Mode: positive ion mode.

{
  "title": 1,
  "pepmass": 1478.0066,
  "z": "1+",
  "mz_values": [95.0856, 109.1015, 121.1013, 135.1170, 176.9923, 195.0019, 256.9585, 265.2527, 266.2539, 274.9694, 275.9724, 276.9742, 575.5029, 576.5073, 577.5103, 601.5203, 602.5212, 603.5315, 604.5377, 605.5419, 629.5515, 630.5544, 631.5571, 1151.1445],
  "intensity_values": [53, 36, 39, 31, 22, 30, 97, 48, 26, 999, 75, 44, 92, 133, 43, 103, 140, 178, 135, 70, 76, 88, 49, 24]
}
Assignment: Tentatively the lipid CL 72:5 (C81H148O17P2, [M+Na]+). This scan alone may not settle the call. (p = 0.54). tR 4032 s.
Assigned peaks: 274.9694: C3H10NaO9P2+; 265.2527: C18H33O+; 256.9585: C3H8NaO8P2+; 95.0856: C7H11+

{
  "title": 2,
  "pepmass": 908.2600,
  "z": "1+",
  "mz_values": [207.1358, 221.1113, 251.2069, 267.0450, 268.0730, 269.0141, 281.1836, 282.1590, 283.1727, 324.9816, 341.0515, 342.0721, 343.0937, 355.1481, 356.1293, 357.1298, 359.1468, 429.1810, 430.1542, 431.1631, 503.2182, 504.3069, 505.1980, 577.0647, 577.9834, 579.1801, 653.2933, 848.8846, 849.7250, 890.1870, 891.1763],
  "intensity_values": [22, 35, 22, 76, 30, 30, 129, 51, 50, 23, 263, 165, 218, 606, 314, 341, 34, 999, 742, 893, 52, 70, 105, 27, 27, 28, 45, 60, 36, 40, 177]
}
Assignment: Likely siloxane background ion. This scan alone may not settle the call. (p = 0.93). tR 3986 s.

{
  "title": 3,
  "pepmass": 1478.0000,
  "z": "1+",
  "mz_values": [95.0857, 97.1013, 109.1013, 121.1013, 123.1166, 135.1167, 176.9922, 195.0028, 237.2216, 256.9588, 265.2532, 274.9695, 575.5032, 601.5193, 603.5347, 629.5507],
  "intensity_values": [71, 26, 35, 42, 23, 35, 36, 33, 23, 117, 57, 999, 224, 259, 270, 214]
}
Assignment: Tentatively the lipid CL 72:5 (C81H148O17P2, [M+Na]+). (p = 0.57). tR 4018 s.
Assigned peaks: 274.9695: C3H10NaO9P2+; 265.2532: C18H33O+; 256.9588: C3H8NaO8P2+; 121.1013: C9H13+; 95.0857: C7H11+

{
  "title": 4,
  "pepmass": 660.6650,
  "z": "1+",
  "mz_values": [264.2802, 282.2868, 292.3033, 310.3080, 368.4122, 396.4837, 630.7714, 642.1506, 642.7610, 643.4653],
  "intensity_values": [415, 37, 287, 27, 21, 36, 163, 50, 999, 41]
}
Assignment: Ion formula C44H86NO2+; adduct and structure open. This scan alone may not settle the call. Much of the strong signal is not assigned to this ion. tR 4035 s.

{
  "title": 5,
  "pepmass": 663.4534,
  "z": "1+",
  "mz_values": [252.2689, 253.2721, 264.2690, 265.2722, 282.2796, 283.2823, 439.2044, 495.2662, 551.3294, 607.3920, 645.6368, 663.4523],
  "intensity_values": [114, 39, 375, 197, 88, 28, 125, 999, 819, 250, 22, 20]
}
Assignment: [M+H]+ of C42H63O4P, probably Tris(2,4-di-tert-butylphenyl)phosphate, CC(C)(C)c1ccc(OP(=O)(Oc2ccc(C(C)(C)C)cc2C(C)(C)C)Oc2ccc(C(C)(C)C)cc2C(C)(C)C)c(C(C)(C)C)c1. Likely class: Organic phosphoric acids and derivatives. (p = 0.77). tR 3961 s.
Assigned peaks: 663.4523: precursor; 607.3920: C38H56O4P+ (C4H8 lost); 551.3294: C34H48O4P+; 495.2662: C30H40O4P+; 439.2044: C26H32O4P+
Ranked candidates for C42H63O4P [M+H]+: 77% Tris(2,4-di-tert-butylphenyl)phosphate, CC(C)(C)c1ccc(OP(=O)(Oc2ccc(C(C)(C)C)cc2C(C)(C)C)Oc2ccc(C(C)(C)C)cc2C(C)(C)C)c(C(C)(C)C)c1; 4% tris(3,5-ditert-butylphenyl) phosphate, CC(C)(C)c1cc(OP(=O)(Oc2cc(C(C)(C)C)cc(C(C)(C)C)c2)Oc2cc(C(C)(C)C)cc(C(C)(C)C)c2)cc(C(C)(C)C)c1; 19% other

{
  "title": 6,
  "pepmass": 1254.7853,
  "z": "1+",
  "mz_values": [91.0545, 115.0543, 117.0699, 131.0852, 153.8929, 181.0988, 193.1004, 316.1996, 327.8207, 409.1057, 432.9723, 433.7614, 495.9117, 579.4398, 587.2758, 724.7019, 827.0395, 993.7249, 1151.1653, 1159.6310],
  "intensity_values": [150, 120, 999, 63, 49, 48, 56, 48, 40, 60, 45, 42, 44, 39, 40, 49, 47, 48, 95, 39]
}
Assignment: Low-mass fragments fit 131.0852 C10H11+, 117.0699 C9H9+, 115.0543 C9H7+, 91.0545 C7H7+. Often a marker: 91.0545 (benzyl or tropylium); isomers are possible. tR 4028 s.

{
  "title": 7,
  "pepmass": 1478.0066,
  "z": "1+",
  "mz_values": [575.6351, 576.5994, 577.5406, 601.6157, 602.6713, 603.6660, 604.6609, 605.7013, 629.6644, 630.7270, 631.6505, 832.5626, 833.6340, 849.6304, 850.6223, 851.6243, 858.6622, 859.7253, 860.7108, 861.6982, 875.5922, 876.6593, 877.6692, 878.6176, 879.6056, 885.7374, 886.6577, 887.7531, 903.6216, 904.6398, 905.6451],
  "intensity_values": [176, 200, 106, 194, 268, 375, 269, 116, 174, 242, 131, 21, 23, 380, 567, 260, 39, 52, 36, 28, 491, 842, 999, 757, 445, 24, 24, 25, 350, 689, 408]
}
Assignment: Tentative composition C81H148NaO17P2+. This scan alone may not settle the call. Much of the strong signal is not assigned to this ion. tR 4033 s.

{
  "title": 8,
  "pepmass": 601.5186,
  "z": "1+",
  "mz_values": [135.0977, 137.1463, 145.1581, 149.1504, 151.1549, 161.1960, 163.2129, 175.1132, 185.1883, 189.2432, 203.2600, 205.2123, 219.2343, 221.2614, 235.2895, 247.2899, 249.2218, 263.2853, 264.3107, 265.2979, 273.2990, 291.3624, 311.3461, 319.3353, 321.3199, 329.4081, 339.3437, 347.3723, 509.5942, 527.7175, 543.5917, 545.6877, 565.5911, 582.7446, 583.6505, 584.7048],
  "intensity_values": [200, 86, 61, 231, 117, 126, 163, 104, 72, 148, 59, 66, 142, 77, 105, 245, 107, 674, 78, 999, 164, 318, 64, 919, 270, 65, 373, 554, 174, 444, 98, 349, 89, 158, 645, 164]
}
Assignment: Tentative composition C39H69O4+. tR 3974 s.

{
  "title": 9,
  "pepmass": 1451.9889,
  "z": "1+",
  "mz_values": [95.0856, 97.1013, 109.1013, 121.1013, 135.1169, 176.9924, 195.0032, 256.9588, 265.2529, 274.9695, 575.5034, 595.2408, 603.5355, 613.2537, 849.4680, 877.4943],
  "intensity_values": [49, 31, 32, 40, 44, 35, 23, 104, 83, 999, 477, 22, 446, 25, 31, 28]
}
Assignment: C79H146NaO17P2+; most likely C79H146O17P2 as [M+Na]+. No structure assigned. Likely class: Glycerophospholipids. (p = 0.79). tR 4034 s.
Assigned peaks: 274.9695: C3H10NaO9P2+; 265.2529: C18H33O+; 256.9588: C3H8NaO8P2+; 135.1169: C10H15+; 95.0856: C7H11+

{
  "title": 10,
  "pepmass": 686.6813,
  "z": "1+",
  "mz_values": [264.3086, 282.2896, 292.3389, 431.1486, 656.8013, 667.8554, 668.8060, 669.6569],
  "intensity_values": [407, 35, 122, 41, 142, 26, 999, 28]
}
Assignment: Tentative composition C46H88NO2+. Much of the strong signal is not assigned to this ion. tR 4037 s.

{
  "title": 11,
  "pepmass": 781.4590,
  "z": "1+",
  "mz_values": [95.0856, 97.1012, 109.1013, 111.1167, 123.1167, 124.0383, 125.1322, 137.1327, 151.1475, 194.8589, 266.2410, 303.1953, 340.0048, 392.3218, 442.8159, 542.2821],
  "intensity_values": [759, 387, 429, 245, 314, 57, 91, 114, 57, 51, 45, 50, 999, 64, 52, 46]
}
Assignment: Low-mass fragments fit 151.1475 C11H19+, 137.1327 C10H17+, 125.1322 C9H17+, 123.1167 C9H15+, 111.1167 C8H15+, 109.1013 C8H13+, 97.1012 C7H13+, 95.0856 C7H11+. tR 3966 s.

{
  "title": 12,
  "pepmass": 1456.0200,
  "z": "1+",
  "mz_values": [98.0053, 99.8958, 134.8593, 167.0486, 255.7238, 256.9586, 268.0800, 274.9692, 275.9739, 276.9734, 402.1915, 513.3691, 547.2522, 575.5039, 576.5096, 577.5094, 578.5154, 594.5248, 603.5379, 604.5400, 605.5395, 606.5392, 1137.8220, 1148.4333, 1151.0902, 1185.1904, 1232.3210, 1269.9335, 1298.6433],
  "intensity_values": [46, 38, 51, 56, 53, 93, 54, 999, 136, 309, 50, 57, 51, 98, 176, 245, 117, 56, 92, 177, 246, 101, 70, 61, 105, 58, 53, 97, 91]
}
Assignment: Tentative composition C81H149O17P2+. This ion alone may not settle the call. tR 4005 s.

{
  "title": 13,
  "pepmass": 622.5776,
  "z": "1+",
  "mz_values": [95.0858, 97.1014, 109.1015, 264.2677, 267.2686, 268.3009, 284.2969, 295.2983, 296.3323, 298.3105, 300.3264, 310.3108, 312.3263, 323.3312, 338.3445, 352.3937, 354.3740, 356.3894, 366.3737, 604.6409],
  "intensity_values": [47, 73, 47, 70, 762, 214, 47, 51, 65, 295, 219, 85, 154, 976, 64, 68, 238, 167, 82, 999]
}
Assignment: Tentative composition C39H76NO4+. (p = 0.81). tR 3992 s.
Assigned peaks: 366.3737: C24H48NO+; 356.3894: C23H50NO+; 354.3740: C23H48NO+; 352.3937: C24H50N+; 323.3312: C22H43O+; 312.3263: C20H42NO+; 310.3108: C20H40NO+; 300.3264: C19H42NO+; 298.3105: C19H40NO+; 296.3323: C20H42N+; 295.2983: C20H39O+; 268.3009: C18H38N+; 267.2686: C18H35O+; 264.2677: C18H34N+; 109.1015: C8H13+; 97.1014: C7H13+; 95.0858: C7H11+

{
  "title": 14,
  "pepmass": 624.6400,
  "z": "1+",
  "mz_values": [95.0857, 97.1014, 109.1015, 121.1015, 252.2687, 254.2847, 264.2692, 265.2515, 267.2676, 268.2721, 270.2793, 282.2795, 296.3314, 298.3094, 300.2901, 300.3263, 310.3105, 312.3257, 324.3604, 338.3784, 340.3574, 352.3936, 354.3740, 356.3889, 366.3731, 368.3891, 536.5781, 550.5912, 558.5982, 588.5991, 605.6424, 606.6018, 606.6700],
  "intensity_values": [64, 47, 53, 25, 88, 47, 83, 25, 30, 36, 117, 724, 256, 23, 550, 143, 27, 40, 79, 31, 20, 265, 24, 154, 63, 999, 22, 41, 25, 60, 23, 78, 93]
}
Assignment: Low-mass fragments fit 109.1015 C8H13+, 95.0857 C7H11+. tR 4018 s.

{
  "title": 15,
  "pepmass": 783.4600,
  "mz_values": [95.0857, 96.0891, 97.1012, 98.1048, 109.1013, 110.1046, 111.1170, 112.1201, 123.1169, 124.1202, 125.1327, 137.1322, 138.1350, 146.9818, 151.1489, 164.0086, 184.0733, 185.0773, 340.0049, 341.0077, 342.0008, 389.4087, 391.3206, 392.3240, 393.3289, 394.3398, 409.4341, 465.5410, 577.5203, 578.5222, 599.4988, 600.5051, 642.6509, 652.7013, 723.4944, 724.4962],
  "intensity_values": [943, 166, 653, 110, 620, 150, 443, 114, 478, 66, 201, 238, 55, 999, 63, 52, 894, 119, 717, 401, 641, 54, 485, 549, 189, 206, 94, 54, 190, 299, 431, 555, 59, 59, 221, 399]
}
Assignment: Low-mass fragments fit 151.1489 C11H19+, 137.1322 C10H17+, 125.1327 C9H17+, 123.1169 C9H15+, 111.1170 C8H15+, 109.1013 C8H13+, 97.1012 C7H13+, 95.0857 C7H11+. tR 3968 s.

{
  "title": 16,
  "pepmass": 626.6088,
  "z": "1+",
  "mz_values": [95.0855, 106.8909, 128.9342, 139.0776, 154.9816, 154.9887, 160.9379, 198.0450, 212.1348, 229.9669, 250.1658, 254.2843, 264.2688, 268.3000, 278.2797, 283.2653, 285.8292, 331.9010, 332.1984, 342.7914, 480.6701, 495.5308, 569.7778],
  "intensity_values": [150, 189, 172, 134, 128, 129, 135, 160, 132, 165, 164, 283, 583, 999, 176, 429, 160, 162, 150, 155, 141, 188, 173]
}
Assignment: Tentative composition C39H80NO4+. tR 3964 s.

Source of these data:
Organism: Homo sapiens
MS platform: LTQ Orbitrap Velos
Sample metadata: method: lipidomics, positive mode, LC-MS/MS, LTQ Orbitrap Velos; time: 12 h; material: primary human airway epithelial cells; extract: MPLEx chloroform/methanol, lipid phase; treatment: icMERS-CoV infection
Study: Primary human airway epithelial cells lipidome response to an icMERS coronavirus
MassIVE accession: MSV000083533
